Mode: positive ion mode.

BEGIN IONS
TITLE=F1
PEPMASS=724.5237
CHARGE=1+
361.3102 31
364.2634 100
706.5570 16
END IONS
Probably PE 36:3, C41H76NO8P, as [M+H-H2O]+. Eluted at 3196 s.
Peak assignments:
361.3102 C24H41O2+
364.2634 C25H34NO+

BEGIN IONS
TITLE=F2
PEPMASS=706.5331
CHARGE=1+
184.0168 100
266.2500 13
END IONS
Best ion formula, uncertain: C38H77NO8P+. A better scan would help confirm this. Eluted at 3199 s.

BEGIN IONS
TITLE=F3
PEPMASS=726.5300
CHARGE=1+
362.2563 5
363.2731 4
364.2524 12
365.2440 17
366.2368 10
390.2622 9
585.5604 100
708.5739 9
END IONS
Best ion formula, uncertain: C41H75NO7P+. What was isolated is the M+2 isotope of that ion. Eluted at 3201 s.

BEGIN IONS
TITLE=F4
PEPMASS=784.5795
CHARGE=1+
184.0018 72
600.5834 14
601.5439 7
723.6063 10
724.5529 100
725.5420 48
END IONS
Best ion formula, uncertain: C44H83NO8P+. A better scan would help confirm this. Eluted at 3213 s.
Peak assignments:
725.5420 C42H78O7P+

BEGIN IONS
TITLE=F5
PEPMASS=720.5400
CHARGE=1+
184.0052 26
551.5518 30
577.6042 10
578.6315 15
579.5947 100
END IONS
Best ion formula, uncertain: C39H77NO8P+. What was isolated is the M+2 isotope of that ion. Eluted at 3226 s.

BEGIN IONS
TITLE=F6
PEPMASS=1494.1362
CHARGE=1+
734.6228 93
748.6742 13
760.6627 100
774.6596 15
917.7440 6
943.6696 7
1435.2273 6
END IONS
Best ion formula, uncertain: C80H164N2NaO16P2+. Another ion of the same compound would help confirm this. Some main peaks are unassigned, so the spectrum may be mixed. Eluted at 3231 s.

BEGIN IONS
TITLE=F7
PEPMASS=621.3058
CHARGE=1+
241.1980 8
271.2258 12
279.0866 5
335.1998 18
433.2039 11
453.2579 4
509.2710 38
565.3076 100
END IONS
The ion is C33H51O7P2+. A better scan would help confirm this. Eluted at 3239 s.

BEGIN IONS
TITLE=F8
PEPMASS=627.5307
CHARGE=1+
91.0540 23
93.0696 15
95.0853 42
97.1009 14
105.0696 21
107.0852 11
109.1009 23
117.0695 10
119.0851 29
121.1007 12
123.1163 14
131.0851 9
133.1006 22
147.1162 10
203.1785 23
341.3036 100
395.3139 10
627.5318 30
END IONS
Best ion formula, uncertain: C41H71O4+. Eluted at 3262 s.
Peak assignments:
91.0540 C7H7+
93.0696 C7H9+
95.0853 C7H11+
97.1009 C7H13+
105.0696 C8H9+
107.0852 C8H11+
109.1009 C8H13+
117.0695 C9H9+
119.0851 C9H11+
121.1007 C9H13+
123.1163 C9H15+
131.0851 C10H11+
133.1006 C10H13+
147.1162 C11H15+
203.1785 C15H23+
341.3036 C21H41O3+
395.3139 C24H43O4+
627.5318 C41H71O4+ precursor

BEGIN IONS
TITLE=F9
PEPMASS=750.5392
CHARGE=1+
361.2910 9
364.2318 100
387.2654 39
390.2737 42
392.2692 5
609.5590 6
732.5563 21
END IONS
The ion is C43H77NO7P+. A better scan would help confirm this. Eluted at 3268 s.

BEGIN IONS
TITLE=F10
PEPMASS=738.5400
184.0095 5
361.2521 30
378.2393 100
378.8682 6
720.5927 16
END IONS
C42H77NO7P+; most likely C42H76NO7P as [M+H]+. No structure assigned. A better scan would help confirm this. Eluted at 3281 s.
Peak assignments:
361.2521 C26H33O+

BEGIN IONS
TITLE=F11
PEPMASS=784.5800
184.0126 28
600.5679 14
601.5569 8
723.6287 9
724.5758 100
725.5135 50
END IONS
A weak lead: PC 36:3, C44H82NO8P, [M+H]+. A better scan would help confirm this. Eluted at 3285 s.
Peak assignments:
600.5679 C40H74NO2+
724.5758 C43H81O6P+•

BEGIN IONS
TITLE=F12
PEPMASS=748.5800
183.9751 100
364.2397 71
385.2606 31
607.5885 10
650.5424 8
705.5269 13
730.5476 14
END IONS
Probably PC 33:0, C41H82NO8P, as [M+H]+. A better scan would help confirm this. Eluted at 3290 s.
Peak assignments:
385.2606 C24H35NO3+•
650.5424 C36H77NO6P+

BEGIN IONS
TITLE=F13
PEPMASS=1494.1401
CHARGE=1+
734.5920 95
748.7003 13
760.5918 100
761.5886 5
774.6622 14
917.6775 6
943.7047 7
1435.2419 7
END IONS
Best ion formula, uncertain: C80H164N2NaO16P2+. Another ion of the same compound would help confirm this. Some main peaks are unassigned, so the spectrum may be mixed. Eluted at 3292 s.

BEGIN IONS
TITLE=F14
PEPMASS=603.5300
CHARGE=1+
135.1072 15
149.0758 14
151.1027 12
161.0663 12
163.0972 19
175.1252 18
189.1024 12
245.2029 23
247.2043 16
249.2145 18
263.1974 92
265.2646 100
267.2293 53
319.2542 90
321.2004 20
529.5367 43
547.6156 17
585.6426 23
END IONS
The ion is C39H71O4+. A better scan would help confirm this. Eluted at 3294 s.

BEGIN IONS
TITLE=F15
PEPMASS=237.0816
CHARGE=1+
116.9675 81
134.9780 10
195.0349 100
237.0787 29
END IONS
Probably not a sample metabolite as such: calcium adduct ion, CaC8H21O3S+. Eluted at 3294 s.

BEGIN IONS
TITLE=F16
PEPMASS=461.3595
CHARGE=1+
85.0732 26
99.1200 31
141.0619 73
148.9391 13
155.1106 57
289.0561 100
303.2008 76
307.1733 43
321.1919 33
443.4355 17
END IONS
The ion is C29H49O4+. A better scan would help confirm this. Some main peaks are unassigned, so the spectrum may be mixed. Eluted at 3299 s.

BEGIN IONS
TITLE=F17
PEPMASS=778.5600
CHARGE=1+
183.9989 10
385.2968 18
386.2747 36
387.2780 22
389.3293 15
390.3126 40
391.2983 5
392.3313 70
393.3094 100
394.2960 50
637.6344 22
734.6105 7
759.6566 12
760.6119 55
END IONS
Best ion formula, uncertain: C45H79NO7P+. What was isolated is the M+2 isotope of that ion. Eluted at 3315 s.

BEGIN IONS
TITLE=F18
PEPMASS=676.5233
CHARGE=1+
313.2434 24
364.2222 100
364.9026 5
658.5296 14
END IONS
C37H75NO7P+; most likely C37H74NO7P as [M+H]+. No structure assigned. Class: Glycerophospholipids. A better scan would help confirm this. Eluted at 3330 s.
Peak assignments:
364.2222 C17H35NO5P+

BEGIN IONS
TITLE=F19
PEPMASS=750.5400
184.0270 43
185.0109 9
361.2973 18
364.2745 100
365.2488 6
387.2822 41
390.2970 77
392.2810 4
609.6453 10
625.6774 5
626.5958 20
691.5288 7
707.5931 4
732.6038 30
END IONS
Best ion formula, uncertain: C43H77NO7P+. Eluted at 3332 s.
Peak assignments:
184.0270 C8H9O3P+•
361.2973 C23H39NO2+•
390.2970 C24H40NO3+

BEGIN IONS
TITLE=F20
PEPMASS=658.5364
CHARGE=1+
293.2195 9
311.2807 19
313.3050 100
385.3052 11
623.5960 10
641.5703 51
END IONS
The ion is C41H72NO5+. A better scan would help confirm this. Some main peaks are unassigned, so the spectrum may be mixed. Eluted at 3335 s.

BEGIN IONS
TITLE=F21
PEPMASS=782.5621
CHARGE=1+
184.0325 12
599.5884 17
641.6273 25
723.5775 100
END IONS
The ion is C42H82NNaO8P+. A better scan would help confirm this. Eluted at 3335 s.

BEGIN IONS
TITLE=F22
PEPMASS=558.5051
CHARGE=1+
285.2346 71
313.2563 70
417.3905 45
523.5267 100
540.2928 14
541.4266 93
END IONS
Best ion formula, uncertain: C33H68NO5+. A better scan would help confirm this. Some main peaks are unassigned, so the spectrum may be mixed. Eluted at 3339 s.

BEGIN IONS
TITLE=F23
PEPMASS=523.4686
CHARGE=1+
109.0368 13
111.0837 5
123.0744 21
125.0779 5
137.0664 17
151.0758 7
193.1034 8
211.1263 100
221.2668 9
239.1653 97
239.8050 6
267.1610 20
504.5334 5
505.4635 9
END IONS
The ion is C33H63O4+. A better scan would help confirm this. Eluted at 3339 s.

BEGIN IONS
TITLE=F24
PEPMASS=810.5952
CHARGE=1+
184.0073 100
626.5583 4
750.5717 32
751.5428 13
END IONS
Best ion formula, uncertain: C46H85NO8P+. Eluted at 3343 s.

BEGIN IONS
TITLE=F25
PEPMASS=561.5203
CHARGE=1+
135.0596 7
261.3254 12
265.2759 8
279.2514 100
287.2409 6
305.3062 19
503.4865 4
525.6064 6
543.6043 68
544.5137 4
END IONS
Best ion formula, uncertain: C37H69O3+. A better scan would help confirm this. Some main peaks are unassigned, so the spectrum may be mixed. Eluted at 3349 s.

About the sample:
Organism or sample type: Mus musculus
Mass spectrometer: LTQ Orbitrap Velos
Preparation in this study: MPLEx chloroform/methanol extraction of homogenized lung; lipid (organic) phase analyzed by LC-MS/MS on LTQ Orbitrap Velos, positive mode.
Run details: method: lipidomics LC-MS/MS positive mode, LTQ Orbitrap Velos; time: 2 days; material: lung
Project: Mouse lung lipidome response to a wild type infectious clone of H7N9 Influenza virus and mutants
Keywords: omics, lipidomics, H7N9
